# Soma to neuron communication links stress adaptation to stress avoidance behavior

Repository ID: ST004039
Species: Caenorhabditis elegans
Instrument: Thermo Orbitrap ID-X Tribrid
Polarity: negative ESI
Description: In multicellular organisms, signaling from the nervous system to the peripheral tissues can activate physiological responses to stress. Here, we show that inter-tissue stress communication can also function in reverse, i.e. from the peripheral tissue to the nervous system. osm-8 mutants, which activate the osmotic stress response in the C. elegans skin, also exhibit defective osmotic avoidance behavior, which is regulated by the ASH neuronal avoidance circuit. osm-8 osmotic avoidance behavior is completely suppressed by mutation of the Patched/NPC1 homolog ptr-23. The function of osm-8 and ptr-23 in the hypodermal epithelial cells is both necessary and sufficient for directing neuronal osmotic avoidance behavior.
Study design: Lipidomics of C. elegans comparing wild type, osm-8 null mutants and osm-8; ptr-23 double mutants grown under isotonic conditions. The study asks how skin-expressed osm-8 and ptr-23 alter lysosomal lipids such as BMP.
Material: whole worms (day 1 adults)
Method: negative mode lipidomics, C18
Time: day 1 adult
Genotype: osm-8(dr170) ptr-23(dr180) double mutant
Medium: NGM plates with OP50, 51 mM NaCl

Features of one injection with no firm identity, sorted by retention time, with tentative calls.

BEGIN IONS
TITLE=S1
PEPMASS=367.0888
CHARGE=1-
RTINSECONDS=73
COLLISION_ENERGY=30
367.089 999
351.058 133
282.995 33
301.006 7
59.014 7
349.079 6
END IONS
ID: Reads as metal adduct ion. (p = 0.60)

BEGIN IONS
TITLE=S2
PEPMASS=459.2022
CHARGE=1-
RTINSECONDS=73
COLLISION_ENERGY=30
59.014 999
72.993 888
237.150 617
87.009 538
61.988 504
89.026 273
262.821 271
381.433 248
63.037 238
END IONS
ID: Tentative composition C25H31O8-. A better scan would help confirm this. (p = 0.88).
Peak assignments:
  m/z 237.150 C14H21O3-
  m/z 87.009 C3H3O3-
  m/z 72.993 C2HO3-
  m/z 59.014 C2H3O2-

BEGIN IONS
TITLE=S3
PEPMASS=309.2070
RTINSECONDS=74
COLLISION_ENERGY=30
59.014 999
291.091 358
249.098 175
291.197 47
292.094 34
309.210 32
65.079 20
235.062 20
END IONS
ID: Tentative composition C18H29O4-. (p = 0.80) The spectrum may be mixed.
Peak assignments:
  m/z 309.210 precursor
  m/z 291.197 C18H27O3- loss of H2O
  m/z 59.014 C2H3O2-

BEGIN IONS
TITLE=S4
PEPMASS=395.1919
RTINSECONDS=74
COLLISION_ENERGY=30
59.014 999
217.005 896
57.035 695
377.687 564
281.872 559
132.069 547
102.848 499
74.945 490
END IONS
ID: The ion is C17H31O10-. A better scan would help confirm this. Some main peaks are unassigned, so the spectrum may be mixed.

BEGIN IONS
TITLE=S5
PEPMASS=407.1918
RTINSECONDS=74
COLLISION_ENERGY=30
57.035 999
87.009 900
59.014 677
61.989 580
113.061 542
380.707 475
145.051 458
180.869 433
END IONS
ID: Tentative composition C18H31O10-. (p = 0.57).
Peak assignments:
  m/z 145.051 C6H9O4-
  m/z 113.061 C6H9O2-
  m/z 87.009 C3H3O3-
  m/z 59.014 C2H3O2-
  m/z 57.035 C3H5O-

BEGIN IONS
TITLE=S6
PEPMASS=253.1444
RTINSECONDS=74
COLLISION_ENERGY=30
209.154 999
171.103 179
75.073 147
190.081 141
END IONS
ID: Tentative composition C14H21O4-. (p = 0.89) The spectrum may be mixed.
Peak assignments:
  m/z 209.154 C13H21O2- loss of CO2
  m/z 171.103 C9H15O3- loss of C5H6O

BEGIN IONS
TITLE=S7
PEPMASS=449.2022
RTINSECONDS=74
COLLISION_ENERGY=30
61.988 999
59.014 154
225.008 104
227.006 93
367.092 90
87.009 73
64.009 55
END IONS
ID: The ion is C20H33O11-. This ion alone may not settle the call. Some main peaks are unassigned, so the spectrum may be mixed. The spectrum may be mixed.

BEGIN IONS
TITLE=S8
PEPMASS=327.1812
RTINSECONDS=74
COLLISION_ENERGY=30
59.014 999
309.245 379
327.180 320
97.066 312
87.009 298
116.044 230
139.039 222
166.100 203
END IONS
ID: The ion is C17H27O6-. A better scan would help confirm this. (p = 0.91) The spectrum may be mixed.
Peak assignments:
  m/z 327.180 precursor
  m/z 166.100 C10H14O2-•
  m/z 97.066 C6H9O-
  m/z 87.009 C3H3O3-
  m/z 59.014 C2H3O2-
